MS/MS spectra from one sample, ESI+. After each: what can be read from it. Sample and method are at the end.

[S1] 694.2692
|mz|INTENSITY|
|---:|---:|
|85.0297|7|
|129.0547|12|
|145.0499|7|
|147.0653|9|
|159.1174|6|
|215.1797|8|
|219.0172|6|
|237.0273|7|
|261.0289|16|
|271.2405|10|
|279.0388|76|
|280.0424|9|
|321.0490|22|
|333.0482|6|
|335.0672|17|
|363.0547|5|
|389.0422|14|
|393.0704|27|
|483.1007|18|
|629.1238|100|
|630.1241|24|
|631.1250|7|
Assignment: Low-mass fragments fit 159.1174 C12H15+, 147.0653 C6H11O4+, 129.0547 C6H9O3+. Elutes at 4.8 min.

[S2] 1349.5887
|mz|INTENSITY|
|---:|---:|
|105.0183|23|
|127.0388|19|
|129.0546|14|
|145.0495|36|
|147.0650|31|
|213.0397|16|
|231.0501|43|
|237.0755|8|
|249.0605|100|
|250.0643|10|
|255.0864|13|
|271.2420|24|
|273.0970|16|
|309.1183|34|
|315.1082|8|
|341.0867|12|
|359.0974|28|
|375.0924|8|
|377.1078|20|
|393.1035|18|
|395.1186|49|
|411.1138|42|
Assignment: Low-mass fragments fit 129.0546 C6H9O3+, 127.0388 C6H7O3+, 105.0183 C3H5O4+. Elutes at 4.8 min.

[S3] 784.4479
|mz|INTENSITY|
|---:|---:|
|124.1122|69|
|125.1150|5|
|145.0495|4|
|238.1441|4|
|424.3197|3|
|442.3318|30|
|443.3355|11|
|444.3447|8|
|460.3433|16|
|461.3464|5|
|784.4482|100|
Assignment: Neutral losses: C12H20O10 to 460.3433. Low-mass fragments fit 124.1122 C8H14N+. Elutes at 4.8 min.

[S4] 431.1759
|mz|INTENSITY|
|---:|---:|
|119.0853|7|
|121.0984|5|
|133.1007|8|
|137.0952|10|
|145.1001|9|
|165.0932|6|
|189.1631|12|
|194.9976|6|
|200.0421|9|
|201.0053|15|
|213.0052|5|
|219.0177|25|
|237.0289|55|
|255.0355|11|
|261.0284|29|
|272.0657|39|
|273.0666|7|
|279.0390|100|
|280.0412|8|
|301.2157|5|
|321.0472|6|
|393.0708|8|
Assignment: Low-mass fragments fit 133.1007 C10H13+, 119.0853 C9H11+. Elutes at 4.8 min.

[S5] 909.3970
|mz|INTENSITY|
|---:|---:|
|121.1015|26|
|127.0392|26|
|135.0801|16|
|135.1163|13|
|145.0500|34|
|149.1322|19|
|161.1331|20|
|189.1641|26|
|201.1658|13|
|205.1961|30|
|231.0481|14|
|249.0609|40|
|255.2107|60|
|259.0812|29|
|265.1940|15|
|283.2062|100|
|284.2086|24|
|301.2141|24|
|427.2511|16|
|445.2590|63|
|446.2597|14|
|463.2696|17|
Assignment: Tentative composition C41H65O22+. Estimated probability 0.72. Elutes at 4.9 min.
Peaks: 121.1015 C9H13+; 127.0392 C6H7O3+; 135.0801 C9H11O+; 135.1163 C10H15+; 145.0500 C6H9O4+; 149.1322 C11H17+; 161.1331 C12H17+; 189.1641 C14H21+; 249.0609 C9H13O8+; 255.2107 C19H27+; 259.0812 C11H15O7+; 265.1940 C20H25+; 283.2062 C20H27O+; 445.2590 C26H37O6+; 463.2696 C26H39O7+

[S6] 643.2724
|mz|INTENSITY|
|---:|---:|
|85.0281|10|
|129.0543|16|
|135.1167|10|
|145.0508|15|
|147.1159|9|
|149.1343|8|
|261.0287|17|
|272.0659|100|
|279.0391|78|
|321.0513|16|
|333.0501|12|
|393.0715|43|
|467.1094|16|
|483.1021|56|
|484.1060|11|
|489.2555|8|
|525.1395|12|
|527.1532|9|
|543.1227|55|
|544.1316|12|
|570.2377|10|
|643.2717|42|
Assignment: Low-mass fragments fit 145.0508 C7H5N4+, 135.1167 C10H15+, 85.0281 C4H5O2+. Elutes at 4.9 min.

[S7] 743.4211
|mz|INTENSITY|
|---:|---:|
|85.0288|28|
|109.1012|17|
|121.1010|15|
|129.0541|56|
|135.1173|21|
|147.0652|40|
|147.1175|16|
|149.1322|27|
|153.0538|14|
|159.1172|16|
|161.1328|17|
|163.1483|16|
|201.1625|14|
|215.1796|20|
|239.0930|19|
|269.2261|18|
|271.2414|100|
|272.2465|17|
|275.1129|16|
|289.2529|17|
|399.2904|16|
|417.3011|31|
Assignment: Likely formula C38H62O14 ([M+H]+, ion C38H63O14+). Class: Prenol lipids. Estimated probability 0.77. Elutes at 4.9 min.
Peaks: 85.0288 C4H5O2+; 109.1012 C8H13+; 121.1010 C9H13+; 129.0541 C6H9O3+; 135.1173 C10H15+; 147.0652 C6H11O4+; 147.1175 C11H15+; 149.1322 C11H17+; 153.0538 C8H9O3+; 159.1172 C12H15+; 161.1328 C12H17+; 163.1483 C12H19+; 215.1796 C16H23+; 269.2261 C20H29+; 271.2414 C20H31+; 275.1129 C12H19O7+; 289.2529 C20H33O+; 399.2904 C26H39O3+; 417.3011 C26H41O4+

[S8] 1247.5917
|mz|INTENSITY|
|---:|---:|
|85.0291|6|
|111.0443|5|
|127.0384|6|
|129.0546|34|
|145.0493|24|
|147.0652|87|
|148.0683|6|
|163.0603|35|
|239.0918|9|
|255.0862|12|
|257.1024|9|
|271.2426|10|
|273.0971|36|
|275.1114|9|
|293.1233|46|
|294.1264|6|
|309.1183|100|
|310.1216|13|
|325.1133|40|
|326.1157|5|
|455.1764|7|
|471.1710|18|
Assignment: [M+H]+ of C56H94O30; a weak lead is C=CC(C)(CCC=C(C)CCC=C(C)CCC=C(C)COC1OC(COC2OC(C)C(O)C(O)C2O)C(OC2OC(C)C(OC3OC(CO)C(O)C(O)C3O)C(O)C2O)C(O)C1O)OC1OC(CO)C(O)C(O)C1OC1OC(CO)C(O)C(O)C1O or something close to it. Class: Prenol lipids. Estimated probability 0.52. Elutes at 4.9 min.
Ranked candidates for C56H94O30 [M+H]+: 30% C=CC(C)(CCC=C(C)CCC=C(C)CCC=C(C)COC1OC(COC2OC(C)C(O)C(O)C2O)C(O)C(OC2OC(C)C(O)C(O)C2O)C1OC1OC(CO)C(O)C(O)C1O)OC1OC(CO)C(O)C(O)C1OC1OC(CO)C(O)C(O)C1O; 23% C=CC(C)(CCC=C(C)CCC=C(C)CCC=C(C)COC1OC(COC2OC(C)C(O)C(O)C2O)C(OC2OC(C)C(OC3OC(CO)C(O)C(O)C3O)C(O)C2O)C(O)C1O)OC1OC(CO)C(O)C(O)C1OC1OC(CO)C(O)C(O)C1O; 6% C=CC(C)(CCC=C(C)CCC=C(C)CCC=C(C)COC1OC(COC2OC(C)C(O)C(O)C2O)C(OC2OC(C)C(O)C(O)C2O)C(O)C1O)OC1OC(CO)C(OC2OC(CO)C(O)C(O)C2O)C(O)C1OC1OC(CO)C(O)C(O)C1O; 41% other
Peaks: 85.0291 C4H5O2+; 111.0443 C6H7O2+; 127.0384 C6H7O3+; 129.0546 C6H9O3+; 145.0493 C6H9O4+; 147.0652 C6H11O4+; 163.0603 C6H11O5+; 239.0918 C12H15O5+; 255.0862 C12H15O6+; 257.1024 C12H17O6+; 271.2426 C20H31+; 273.0971 C12H17O7+; 275.1114 C12H19O7+; 293.1233 C12H21O8+; 309.1183 C12H21O9+; 325.1133 C12H21O10+; 455.1764 C18H31O13+; 471.1710 C18H31O14+

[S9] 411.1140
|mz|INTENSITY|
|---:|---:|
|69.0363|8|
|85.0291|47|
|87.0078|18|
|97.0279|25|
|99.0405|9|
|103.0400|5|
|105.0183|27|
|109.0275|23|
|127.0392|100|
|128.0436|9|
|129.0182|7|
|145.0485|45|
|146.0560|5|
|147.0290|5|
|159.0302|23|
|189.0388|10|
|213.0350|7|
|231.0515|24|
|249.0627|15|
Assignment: Neutral losses: C6H12O6 to 231.0515, C12H20O10 to 87.0078. Low-mass fragments fit 127.0392 C6H7O3+, 105.0183 C3H5O4+, 87.0078 C3H3O3+, 85.0291 C4H5O2+. Candidate ion formulas, none certain: C16H19N4O9+, score 0.16. Elutes at 5.0 min.

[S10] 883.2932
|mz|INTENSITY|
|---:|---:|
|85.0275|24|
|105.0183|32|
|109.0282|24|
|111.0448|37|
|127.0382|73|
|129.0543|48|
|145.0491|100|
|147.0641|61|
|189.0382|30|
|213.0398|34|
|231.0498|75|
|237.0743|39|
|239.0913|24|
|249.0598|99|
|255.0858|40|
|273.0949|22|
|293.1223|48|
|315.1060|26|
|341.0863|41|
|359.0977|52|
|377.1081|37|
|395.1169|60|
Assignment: Likely formula C33H54O27 ([M+H]+, ion C33H55O27+). Estimated probability 0.76. Elutes at 5.0 min.
Peaks: 85.0275 C4H5O2+; 105.0183 C3H5O4+; 109.0282 C6H5O2+; 111.0448 C6H7O2+; 127.0382 C6H7O3+; 129.0543 C6H9O3+; 145.0491 C6H9O4+; 213.0398 C9H9O6+; 231.0498 C9H11O7+; 239.0913 C12H15O5+; 249.0598 C9H13O8+; 255.0858 C12H15O6+; 293.1223 C12H21O8+; 315.1060 C14H19O8+; 341.0863 C15H17O9+; 359.0977 C15H19O10+; 377.1081 C15H21O11+; 395.1169 C15H23O12+

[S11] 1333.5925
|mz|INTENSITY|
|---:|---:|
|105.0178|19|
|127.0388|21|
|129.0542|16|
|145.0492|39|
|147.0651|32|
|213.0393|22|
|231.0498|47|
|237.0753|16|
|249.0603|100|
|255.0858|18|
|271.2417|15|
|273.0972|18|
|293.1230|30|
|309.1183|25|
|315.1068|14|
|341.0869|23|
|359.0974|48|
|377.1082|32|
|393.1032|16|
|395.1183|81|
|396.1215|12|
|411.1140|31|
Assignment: Low-mass fragments fit 127.0388 C6H7O3+, 105.0178 C3H5O4+. Elutes at 5.0 min.

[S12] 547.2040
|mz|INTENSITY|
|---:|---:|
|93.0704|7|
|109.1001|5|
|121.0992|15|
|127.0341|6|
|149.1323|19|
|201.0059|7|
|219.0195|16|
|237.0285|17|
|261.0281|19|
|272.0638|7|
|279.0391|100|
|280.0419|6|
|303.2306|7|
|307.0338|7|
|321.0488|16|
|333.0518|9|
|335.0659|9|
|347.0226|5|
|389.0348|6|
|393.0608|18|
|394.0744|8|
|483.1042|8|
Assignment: Low-mass fragments fit 149.1323 C11H17+, 93.0704 C7H9+. Elutes at 5.1 min.

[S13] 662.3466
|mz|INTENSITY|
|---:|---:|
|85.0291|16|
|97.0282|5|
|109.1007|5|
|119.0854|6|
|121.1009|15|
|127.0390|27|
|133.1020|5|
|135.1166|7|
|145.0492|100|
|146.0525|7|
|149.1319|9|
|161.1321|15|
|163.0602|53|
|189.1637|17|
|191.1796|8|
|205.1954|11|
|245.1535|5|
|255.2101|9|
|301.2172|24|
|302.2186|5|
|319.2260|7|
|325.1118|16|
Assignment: Low-mass fragments fit 163.0602 C6H11O5+, 161.1321 C12H17+, 149.1319 C11H17+, 135.1166 C10H15+, 127.0390 C6H7O3+, 121.1009 C9H13+, 119.0854 C9H11+, 109.1007 C8H13+, 85.0291 C4H5O2+. Elutes at 5.1 min.

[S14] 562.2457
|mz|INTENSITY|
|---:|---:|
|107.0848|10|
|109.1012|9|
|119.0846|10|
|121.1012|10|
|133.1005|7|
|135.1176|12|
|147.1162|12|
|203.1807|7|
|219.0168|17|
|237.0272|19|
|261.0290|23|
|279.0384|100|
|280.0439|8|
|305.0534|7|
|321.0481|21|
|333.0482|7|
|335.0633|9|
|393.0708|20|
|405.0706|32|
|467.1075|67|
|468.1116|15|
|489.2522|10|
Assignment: Low-mass fragments fit 147.1162 C11H15+, 133.1005 C10H13+, 121.1012 C9H13+, 109.1012 C8H13+, 107.0848 C8H11+. Elutes at 5.1 min.

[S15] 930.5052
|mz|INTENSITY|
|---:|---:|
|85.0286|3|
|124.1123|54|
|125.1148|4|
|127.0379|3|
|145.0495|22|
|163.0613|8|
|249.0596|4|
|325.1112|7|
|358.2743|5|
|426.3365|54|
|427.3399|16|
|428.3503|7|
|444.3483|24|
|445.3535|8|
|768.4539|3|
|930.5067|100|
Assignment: Tentative composition C46H76NO18+. Estimated probability 0.52. Elutes at 5.1 min.
Ranked candidates for C46H75NO18 [M+H]+: 5% CCC=CCC=CCC=CCC=CCC=CCC(=O)NC(COC1OC(CO)C(OC2OC(CO)C(OC3OC(CO)C(O)C(O)C3O)C(O)C2O)C(O)C1O)C(O)C=CCCCCC; 5% CCC=CCC=CCC=CCC=CCC=CCCCC(=O)NC(COC1OC(CO)C(OC2OC(CO)C(OC3OC(CO)C(O)C(O)C3O)C(O)C2O)C(O)C1O)C(O)C=CCCC; 90% other
Peaks: 85.0286 C4H5O2+; 124.1123 C8H14N+; 127.0379 C6H7O3+; 145.0495 C6H9O4+; 249.0596 C9H13O8+; 325.1112 C12H21O10+; 358.2743 C23H36NO2+; 426.3365 C28H44NO2+; 428.3503 C28H46NO2+; 444.3483 C28H46NO3+; 768.4539 C40H66NO13+ loss of C6H10O5; 930.5067 C46H76NO18+ precursor

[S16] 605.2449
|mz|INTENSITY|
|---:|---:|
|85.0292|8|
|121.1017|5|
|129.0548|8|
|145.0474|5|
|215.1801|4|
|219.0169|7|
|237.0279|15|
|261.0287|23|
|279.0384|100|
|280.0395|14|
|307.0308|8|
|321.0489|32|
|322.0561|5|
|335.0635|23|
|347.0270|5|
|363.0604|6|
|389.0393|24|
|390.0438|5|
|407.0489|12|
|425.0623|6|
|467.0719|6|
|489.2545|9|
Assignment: Low-mass fragments fit 129.0548 C6H9O3+, 121.1017 C9H13+. Elutes at 5.2 min.

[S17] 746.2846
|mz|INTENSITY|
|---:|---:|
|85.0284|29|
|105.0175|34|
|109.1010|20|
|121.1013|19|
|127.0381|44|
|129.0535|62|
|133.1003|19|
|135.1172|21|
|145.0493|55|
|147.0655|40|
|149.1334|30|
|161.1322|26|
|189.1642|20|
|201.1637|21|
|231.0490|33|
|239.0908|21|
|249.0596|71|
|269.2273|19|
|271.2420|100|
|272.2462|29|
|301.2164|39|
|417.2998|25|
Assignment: Low-mass fragments fit 161.1322 C12H17+, 135.1172 C10H15+, 121.1013 C9H13+, 109.1010 C8H13+, 105.0175 C3H5O4+, 85.0284 C4H5O2+. Elutes at 5.2 min.

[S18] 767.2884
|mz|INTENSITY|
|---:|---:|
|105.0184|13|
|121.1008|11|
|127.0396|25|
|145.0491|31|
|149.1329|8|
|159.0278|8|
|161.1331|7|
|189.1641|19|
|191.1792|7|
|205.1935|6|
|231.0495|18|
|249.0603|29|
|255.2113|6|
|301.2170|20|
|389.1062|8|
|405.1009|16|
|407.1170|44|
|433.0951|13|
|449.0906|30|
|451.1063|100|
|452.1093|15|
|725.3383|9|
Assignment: Low-mass fragments fit 161.1331 C12H17+, 149.1329 C11H17+, 127.0396 C6H7O3+, 121.1008 C9H13+, 105.0184 C3H5O4+. Elutes at 5.2 min.

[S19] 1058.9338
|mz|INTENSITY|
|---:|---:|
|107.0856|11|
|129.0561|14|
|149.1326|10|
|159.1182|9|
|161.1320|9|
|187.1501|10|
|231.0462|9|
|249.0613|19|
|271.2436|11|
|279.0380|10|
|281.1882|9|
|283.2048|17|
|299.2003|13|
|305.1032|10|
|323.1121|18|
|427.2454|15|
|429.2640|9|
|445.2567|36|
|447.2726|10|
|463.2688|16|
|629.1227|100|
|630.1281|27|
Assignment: Low-mass fragments fit 161.1320 C12H17+, 149.1326 C11H17+, 107.0856 C8H11+. Elutes at 5.2 min.

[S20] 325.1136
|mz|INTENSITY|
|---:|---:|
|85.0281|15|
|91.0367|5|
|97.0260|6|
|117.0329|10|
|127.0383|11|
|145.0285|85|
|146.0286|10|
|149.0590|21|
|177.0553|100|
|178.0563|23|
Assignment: Low-mass fragments fit 85.0281 C4H5O2+. Candidate ion formulas, none certain: C9H23N2NaO7P+, score 0.08. Elutes at 5.2 min.

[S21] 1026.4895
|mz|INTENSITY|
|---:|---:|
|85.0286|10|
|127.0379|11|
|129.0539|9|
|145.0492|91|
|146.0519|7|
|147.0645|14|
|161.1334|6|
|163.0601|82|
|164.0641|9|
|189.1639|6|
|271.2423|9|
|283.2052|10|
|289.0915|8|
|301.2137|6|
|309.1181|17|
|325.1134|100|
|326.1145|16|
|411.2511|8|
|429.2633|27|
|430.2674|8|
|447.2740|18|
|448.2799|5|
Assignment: Low-mass fragments fit 85.0286 C4H5O2+. Elutes at 5.3 min.

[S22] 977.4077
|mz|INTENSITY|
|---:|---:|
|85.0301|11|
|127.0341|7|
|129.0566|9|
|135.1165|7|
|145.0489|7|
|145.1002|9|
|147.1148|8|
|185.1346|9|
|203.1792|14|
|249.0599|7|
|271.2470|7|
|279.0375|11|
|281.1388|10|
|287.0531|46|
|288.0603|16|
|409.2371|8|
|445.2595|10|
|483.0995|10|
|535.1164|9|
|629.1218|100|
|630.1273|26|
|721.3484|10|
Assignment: Low-mass fragments fit 135.1165 C10H15+. Elutes at 5.3 min.

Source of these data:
Source given for the study: food metagenome
MS platform: maXis
Method: dilution 1x
Material: jalapeno
Study: GFOP - subsets - Qemistree
